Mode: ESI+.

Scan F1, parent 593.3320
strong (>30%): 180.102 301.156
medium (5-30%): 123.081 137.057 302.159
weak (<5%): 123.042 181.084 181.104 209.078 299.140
[M+H]+ of C33H44N4O6; best candidate, uncertain: Urobilinogen, CCC1=C(C)C(Cc2[nH]c(Cc3[nH]c(CC4NC(=O)C(C)=C4CC)c(C)c3CCC(=O)O)c(CCC(=O)O)c2C)NC1=O. Likely class: Tetrapyrroles and derivatives. Confidence 0.56. tR 425 s.
Fragment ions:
- 301.156 C17H21N2O3+
- 299.140 C17H19N2O3+
- 180.102 C10H14NO2+
Chance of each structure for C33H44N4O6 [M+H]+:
- Urobilinogen, CCC1=C(C)C(Cc2[nH]c(Cc3[nH]c(CC4NC(=O)C(C)=C4CC)c(C)c3CCC(=O)O)c(CCC(=O)O)c2C)NC1=O, p=0.56
- other, p=0.44

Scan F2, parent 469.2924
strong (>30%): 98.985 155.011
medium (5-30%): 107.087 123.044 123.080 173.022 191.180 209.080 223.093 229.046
Likely the lipid LPG O-16:1 (C22H45O8P, [M+H]+). Confidence 0.72. tR 441 s.
Fragment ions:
- 229.046 C6H14O7P+
- 191.180 C14H23+
- 173.022 C3H10O6P+
- 155.011 C3H8O5P+
- 107.087 C8H11+
- 98.985 H4O4P+

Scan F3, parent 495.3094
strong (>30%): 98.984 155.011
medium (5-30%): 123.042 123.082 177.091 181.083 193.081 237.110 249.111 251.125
Tentatively the lipid LPG O-18:2 (C24H47O8P, [M+H]+). A better scan would help confirm this. Confidence 0.54. tR 453 s.
Fragment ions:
- 249.111 C14H17O4+
- 177.091 C11H13O2+
- 155.011 C3H8O5P+
- 98.984 H4O4P+

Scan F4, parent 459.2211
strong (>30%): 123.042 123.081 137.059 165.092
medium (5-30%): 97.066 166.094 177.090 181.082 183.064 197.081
Fragments with one fitting formula: 97.066 C6H9O+. Formula: undetermined. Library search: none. tR 455 s.

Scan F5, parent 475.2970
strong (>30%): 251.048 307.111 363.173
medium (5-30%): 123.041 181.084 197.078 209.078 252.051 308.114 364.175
[M+H]+ of C28H43O4P; best candidate, uncertain: bis(2,4-ditert-butylphenyl) hydrogen phosphate, CC(C)(C)c1ccc(OP(=O)(O)Oc2ccc(C(C)(C)C)cc2C(C)(C)C)c(C(C)(C)C)c1. Likely class: Organic phosphoric acids and derivatives. Confidence 0.66. tR 500 s.
Fragment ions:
- 363.173 C20H28O4P+
- 307.111 C16H20O4P+
Chance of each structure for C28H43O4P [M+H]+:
- bis(2,4-ditert-butylphenyl) hydrogen phosphate, CC(C)(C)c1ccc(OP(=O)(O)Oc2ccc(C(C)(C)C)cc2C(C)(C)C)c(C(C)(C)C)c1, p=0.66
- other, p=0.34

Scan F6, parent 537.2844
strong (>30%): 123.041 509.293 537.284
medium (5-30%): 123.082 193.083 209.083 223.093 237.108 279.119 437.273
Precursor loses CO to 509.293. Formula: undetermined. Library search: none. tR 506 s.

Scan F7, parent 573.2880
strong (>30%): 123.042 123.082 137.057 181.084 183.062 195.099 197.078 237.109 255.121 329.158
Tentative formulas, best first: C26H46NaO12+ 0.13. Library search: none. tR 545 s.

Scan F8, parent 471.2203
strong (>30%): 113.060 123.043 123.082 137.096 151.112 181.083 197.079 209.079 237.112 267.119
Formula: undetermined. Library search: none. tR 551 s.

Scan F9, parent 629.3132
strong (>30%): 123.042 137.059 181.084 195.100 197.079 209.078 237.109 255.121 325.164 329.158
Tentative formulas, best first: C29H50NaO13+ 0.10. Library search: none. tR 557 s.

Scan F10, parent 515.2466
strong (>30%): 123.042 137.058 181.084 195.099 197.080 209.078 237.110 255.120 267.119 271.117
Best ion formula, uncertain: C21H35N6O9+. This spectrum alone may not be enough to confirm it. Confidence 0.55. tR 560 s.

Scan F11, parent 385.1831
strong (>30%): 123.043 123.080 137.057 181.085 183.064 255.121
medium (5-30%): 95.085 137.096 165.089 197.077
Tentative formulas, best first: C17H30NaO8+ 0.09. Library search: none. tR 562 s.

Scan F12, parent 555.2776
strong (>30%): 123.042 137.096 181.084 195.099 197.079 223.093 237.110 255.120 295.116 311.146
Tentative formulas, best first: C26H44NaO11+ 0.12. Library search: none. tR 567 s.

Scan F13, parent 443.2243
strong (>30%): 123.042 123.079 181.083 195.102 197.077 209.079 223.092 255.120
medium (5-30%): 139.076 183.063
Best ion formula, uncertain: C20H36NaO9+. A better scan would help confirm this. Confidence 0.69. tR 577 s.
Fragment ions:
- 139.076 C8H11O2+

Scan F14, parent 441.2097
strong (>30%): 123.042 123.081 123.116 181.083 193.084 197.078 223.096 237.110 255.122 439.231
Formula: undetermined. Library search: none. tR 582 s.

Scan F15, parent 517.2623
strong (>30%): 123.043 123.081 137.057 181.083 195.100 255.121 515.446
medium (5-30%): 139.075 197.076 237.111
Formula: undetermined. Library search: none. tR 589 s.

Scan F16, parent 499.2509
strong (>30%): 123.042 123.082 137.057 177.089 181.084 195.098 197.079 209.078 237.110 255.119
Best ion formula, uncertain: C23H40NaO10+. Confidence 0.56. tR 594 s.
Fragment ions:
- 177.089 C9H14NaO2+

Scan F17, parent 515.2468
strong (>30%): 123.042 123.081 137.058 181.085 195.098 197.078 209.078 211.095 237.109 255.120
Best ion formula, uncertain: C21H35N6O9+. This spectrum alone may not be enough to confirm it. Confidence 0.68. tR 594 s.

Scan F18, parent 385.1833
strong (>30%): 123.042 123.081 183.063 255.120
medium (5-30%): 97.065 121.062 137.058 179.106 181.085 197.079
Tentative formulas, best first: C17H30NaO8+ 0.14. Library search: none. tR 595 s.

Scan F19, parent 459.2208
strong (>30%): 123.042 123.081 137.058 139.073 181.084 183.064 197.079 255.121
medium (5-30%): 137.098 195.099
Formula: undetermined. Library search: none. tR 598 s.

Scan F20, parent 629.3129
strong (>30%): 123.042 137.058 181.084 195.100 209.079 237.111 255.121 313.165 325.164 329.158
Tentative formulas, best first: C29H50NaO13+ 0.09. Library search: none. tR 601 s.

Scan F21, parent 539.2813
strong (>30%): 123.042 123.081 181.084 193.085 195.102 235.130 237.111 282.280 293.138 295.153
Formula: undetermined. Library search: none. tR 603 s.

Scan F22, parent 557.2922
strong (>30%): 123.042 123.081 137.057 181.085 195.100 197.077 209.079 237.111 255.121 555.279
Tentative formulas, best first: C26H46NaO11+ 0.10. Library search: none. tR 605 s.

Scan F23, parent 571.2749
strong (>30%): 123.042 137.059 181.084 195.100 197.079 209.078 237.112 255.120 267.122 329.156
Tentative formulas, best first: C26H44NaO12+ 0.09. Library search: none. tR 611 s.

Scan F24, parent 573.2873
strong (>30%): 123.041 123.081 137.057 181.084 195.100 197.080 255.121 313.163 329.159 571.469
Tentative formulas, best first: C26H46NaO12+ 0.09. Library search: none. tR 613 s.

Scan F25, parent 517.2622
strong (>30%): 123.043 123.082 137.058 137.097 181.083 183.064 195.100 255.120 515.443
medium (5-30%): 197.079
Formula: undetermined. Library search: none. tR 615 s.

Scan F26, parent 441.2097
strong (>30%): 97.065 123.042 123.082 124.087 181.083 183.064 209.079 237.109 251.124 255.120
Tentative formulas, best first: C20H34NaO9+ 0.15. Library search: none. tR 618 s.

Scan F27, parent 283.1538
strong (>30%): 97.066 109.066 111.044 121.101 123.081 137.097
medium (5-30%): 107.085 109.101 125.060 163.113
[M+H]+ of C15H22O5, probably artemisinin, CC1CCC2C(C)C(=O)OC3OC4(C)CCC1C32OO4. Confidence 0.70. tR 621 s.
Fragment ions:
- 163.113 C11H15O+
- 137.097 C9H13O+
- 125.060 C7H9O2+
- 121.101 C9H13+
- 111.044 C6H7O2+
- 109.101 C8H13+
- 109.066 C7H9O+
- 107.085 C8H11+
- 97.066 C6H9O+
Chance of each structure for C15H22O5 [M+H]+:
- artemisinin, CC1CCC2C(C)C(=O)OC3OC4(C)CCC1C32OO4, p=0.70
- CC1CCC2CC(=O)OC3(C)OC4(C)CCC1C23OO4, p=0.05
- CC1CCC23OOC(C)(O2)C2OC3(C1)C(C)C(=O)C2C, p=0.04
- CC1COC2OC3(C)CCC4C(C)C(=O)CC1C24OO3, p=0.03
- other, p=0.18

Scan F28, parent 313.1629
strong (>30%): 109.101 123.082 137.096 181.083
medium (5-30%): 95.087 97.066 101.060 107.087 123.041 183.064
Fragments with one fitting formula: 107.087 C8H11+, 95.087 C7H11+. Tentative formulas, best first: C14H26NaO6+ 0.08. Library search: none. tR 622 s.

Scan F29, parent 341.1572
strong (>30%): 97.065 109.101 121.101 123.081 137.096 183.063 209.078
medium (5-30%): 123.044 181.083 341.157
Best ion formula, uncertain: C15H26NaO7+. This spectrum alone may not be enough to confirm it. Confidence 0.62. tR 624 s.
Fragment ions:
- 341.157 C15H26NaO7+ (precursor)
- 137.096 C9H13O+
- 121.101 C9H13+
- 109.101 C8H13+
- 97.065 C6H9O+

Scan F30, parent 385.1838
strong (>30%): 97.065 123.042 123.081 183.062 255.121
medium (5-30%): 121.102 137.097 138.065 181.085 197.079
Fragments with one fitting formula: 121.102 C9H13+. Tentative formulas, best first: C17H30NaO8+ 0.14. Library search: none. tR 625 s.

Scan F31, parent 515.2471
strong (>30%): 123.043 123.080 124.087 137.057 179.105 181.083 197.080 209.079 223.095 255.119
Best ion formula, uncertain: C21H35N6O9+. This spectrum alone may not be enough to confirm it. Confidence 0.63. tR 626 s.
Fragment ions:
- 179.105 C7H11N6+
- 124.087 C6H10N3+

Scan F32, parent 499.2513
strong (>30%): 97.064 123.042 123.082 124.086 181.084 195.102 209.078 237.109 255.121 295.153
Best ion formula, uncertain: C23H40NaO10+. Confidence 0.56. tR 627 s.

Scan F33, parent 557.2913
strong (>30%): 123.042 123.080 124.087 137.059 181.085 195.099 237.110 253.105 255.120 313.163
Tentative formulas, best first: C26H46NaO11+ 0.09. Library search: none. tR 630 s.

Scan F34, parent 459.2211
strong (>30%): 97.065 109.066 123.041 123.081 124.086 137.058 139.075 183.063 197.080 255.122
Best ion formula, uncertain: C20H36NaO10+. This ion alone may not settle the call. Confidence 0.58. tR 631 s.
Fragment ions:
- 109.066 C7H9O+
- 97.065 C6H9O+

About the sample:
Organism listed for the study: Homo sapiens
MS platform: maXis
Preparation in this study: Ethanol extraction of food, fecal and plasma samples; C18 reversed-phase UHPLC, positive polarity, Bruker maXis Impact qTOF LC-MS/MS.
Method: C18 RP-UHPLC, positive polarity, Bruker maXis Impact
Extract: ethanol
Study: CIAO C18-LC-MS/MS Positive Polarity
Keywords: fecal, plasma, food
Accession: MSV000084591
